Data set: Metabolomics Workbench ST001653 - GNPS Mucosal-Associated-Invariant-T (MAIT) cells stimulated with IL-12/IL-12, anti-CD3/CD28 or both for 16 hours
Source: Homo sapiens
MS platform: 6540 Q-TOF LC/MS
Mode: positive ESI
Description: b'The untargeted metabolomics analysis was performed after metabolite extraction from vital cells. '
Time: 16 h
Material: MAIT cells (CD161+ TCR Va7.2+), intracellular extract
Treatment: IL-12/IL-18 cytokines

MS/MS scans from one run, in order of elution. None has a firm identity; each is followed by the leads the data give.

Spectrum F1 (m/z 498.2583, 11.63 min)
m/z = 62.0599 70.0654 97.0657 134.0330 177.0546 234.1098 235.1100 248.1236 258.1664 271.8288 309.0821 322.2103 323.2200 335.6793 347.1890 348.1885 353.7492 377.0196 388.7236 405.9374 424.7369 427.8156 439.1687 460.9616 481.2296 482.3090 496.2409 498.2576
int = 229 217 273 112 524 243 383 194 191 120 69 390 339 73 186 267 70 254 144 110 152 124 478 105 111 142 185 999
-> [M+H]+ of C27H35N3O6; a weak lead is Di-feruloyl-spermidine, COc1cc(C=CC(=O)NCCCCNCCCNC(=O)C=Cc2ccc(O)c(OC)c2)ccc1O or something close to it.

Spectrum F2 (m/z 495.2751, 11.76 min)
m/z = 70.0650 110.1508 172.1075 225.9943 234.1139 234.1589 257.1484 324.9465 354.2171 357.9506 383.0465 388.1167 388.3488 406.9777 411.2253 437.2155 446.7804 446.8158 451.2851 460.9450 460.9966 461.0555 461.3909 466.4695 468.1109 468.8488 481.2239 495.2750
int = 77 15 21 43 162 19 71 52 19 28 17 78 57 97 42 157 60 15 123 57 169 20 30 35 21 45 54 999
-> Losses from the precursor: CO2 to 451.2851. Small ions: 172.1075 C7H14N3O2+, 70.0650 C4H8N+. Commonly read as 70.0650 (proline immonium), though other structures fit.

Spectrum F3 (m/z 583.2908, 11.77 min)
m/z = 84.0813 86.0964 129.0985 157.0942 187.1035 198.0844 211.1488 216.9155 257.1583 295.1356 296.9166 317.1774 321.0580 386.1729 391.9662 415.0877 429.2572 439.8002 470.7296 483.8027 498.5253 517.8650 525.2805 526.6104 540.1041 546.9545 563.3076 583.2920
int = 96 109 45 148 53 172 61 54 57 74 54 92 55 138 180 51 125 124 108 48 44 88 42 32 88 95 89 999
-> Small ions: 86.0964 C5H12N+, 84.0813 C5H10N+. Commonly read as 86.0964 (leucine or isoleucine immonium), 84.0813 (lysine or pipecolate immonium), though other structures fit.

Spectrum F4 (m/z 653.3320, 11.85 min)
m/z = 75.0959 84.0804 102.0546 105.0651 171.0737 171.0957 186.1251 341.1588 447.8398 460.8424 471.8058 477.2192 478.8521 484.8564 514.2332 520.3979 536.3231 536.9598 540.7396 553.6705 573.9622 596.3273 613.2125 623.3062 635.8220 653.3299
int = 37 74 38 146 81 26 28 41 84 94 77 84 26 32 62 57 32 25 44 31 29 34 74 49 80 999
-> Small ions: 105.0651 C3H9N2O2+, 102.0546 C4H8NO2+, 84.0804 C5H10N+. Commonly read as 84.0804 (lysine or pipecolate immonium), though other structures fit.

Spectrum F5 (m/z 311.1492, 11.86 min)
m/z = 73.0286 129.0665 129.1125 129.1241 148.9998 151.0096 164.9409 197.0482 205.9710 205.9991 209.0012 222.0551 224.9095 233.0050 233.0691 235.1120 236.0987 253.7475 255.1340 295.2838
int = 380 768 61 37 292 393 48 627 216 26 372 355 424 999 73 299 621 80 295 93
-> Small ions: 129.1125 C5H13N4+, 73.0286 C3H5O2+.

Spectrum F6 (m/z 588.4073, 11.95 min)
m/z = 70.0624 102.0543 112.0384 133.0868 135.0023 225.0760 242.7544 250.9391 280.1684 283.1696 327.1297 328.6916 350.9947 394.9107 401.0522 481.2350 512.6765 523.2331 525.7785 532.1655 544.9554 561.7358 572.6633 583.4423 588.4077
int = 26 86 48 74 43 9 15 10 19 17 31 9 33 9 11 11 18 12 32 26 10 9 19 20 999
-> Small ions: 112.0384 C5H6NO2+, 102.0543 C4H8NO2+.

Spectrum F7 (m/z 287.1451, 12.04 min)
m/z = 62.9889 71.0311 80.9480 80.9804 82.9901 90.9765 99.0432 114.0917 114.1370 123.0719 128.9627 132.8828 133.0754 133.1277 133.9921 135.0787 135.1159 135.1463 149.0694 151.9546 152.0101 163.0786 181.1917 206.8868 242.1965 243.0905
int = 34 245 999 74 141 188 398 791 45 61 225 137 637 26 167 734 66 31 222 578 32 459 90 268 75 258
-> Small ions: 135.1159 C10H15+.

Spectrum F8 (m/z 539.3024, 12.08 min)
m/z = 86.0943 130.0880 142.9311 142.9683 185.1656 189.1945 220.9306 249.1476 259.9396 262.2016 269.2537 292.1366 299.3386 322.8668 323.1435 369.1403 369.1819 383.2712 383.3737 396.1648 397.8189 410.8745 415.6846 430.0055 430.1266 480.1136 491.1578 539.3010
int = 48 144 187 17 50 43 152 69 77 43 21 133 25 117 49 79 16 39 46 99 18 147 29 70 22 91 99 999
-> Tentative composition C23H48NaO12+. Another ion of the same compound would help confirm this.

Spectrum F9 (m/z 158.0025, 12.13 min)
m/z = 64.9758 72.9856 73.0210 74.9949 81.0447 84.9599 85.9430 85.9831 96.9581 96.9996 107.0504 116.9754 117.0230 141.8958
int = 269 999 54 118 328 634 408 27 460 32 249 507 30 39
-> Likely inorganic or metal-containing ion.

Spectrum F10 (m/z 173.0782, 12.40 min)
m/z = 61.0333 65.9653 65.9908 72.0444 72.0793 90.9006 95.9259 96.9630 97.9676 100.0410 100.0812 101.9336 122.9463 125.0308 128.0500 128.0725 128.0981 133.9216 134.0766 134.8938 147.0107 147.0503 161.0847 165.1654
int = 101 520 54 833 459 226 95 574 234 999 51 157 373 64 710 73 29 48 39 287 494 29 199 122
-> No annotation.

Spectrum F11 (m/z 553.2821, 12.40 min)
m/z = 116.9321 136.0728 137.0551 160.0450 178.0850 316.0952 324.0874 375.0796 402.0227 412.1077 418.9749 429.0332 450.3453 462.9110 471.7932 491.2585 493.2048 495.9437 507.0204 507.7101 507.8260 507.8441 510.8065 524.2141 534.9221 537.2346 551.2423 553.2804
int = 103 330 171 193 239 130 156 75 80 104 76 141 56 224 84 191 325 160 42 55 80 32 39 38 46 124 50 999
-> Tentative composition C23H46NaO13+. Another ion of the same compound would help confirm this.

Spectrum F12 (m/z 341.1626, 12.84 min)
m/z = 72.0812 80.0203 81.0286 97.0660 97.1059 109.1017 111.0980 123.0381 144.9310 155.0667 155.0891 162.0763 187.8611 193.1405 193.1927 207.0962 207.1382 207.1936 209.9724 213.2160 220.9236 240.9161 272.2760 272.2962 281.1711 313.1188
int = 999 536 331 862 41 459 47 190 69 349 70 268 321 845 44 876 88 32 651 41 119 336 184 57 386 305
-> Small ions: 109.1017 C8H13+, 72.0812 C4H10N+.

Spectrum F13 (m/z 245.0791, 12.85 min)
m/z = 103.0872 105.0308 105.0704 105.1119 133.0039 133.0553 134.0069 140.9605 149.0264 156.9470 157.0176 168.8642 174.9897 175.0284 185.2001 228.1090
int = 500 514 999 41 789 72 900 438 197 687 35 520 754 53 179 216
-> [M+Na]+ of C12H14O4; best candidate, uncertain: Diethyl phthalate, CCOC(=O)c1ccccc1C(=O)OCC. Some main peaks are unassigned, so the spectrum may be mixed.

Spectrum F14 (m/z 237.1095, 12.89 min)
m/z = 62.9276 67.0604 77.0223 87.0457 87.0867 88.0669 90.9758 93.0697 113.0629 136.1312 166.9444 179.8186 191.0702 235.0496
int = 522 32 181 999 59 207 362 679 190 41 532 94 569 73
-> Small ions: 93.0697 C7H9+, 77.0223 C2H5O3+.

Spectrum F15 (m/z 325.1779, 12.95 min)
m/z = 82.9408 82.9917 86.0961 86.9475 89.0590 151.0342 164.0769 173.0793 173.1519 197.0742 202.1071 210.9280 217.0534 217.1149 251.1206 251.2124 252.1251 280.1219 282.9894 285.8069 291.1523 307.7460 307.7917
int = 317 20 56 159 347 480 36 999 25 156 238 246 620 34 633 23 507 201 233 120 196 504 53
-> Small ions: 89.0590 C4H9O2+, 86.0961 C5H12N+. Commonly read as 89.0590 (polyethylene glycol unit), though other structures fit.

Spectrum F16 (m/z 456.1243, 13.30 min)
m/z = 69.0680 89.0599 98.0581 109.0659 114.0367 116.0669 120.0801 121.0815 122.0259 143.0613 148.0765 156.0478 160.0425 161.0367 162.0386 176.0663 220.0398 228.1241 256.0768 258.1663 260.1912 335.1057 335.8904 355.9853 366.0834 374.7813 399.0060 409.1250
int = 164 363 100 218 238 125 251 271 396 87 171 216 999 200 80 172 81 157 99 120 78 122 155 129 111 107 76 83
ann = - [C4H9O2+] - - [C5H8NS+] - [C8H10N+] - [C3H8NO2S+] - - [C7H10NOS+] [C6H10NO2S+] - - [C5H10N3O4+] - [C14H16N2O+•] - - - [C16H19N2O4S+] - - [C17H20NO4S2+ (loss of C2H6N2O2)] - - -
-> Tentative composition C19H26N3O6S2+. This scan alone may not settle the call.
Possible structures for C19H25N3O6S2 [M+H]+ (probability): 32% benzylpenicilloyl-cysteine, CC1(C)SC(C(NC(=O)Cc2ccccc2)C(=O)NC(CS)C(=O)O)NC1C(=O)O; 68% not listed

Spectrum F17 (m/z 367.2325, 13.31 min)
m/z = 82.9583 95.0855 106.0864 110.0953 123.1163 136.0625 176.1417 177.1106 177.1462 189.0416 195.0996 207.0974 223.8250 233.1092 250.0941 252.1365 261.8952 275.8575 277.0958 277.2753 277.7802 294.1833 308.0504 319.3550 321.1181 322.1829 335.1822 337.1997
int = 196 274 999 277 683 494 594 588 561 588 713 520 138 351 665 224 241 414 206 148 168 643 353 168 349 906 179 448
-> Small ions: 123.1163 C9H15+, 106.0864 C4H12NO2+, 95.0855 C7H11+.

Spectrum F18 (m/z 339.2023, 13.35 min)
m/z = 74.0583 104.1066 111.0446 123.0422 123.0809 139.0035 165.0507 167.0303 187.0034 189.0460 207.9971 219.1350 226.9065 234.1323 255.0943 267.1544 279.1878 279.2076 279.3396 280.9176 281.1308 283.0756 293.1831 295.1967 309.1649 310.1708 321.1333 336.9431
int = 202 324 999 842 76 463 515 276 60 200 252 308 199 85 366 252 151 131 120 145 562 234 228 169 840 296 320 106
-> Small ions: 123.0809 C8H11O+, 111.0446 C6H7O2+, 104.1066 C5H14NO+. Commonly read as 104.1066 (choline), though other structures fit.

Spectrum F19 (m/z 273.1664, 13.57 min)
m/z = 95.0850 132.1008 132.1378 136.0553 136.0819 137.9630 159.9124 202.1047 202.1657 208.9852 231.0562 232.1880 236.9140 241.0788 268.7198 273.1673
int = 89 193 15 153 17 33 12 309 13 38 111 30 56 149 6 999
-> Small ions: 132.1378 C7H18NO+, 95.0850 C7H11+.
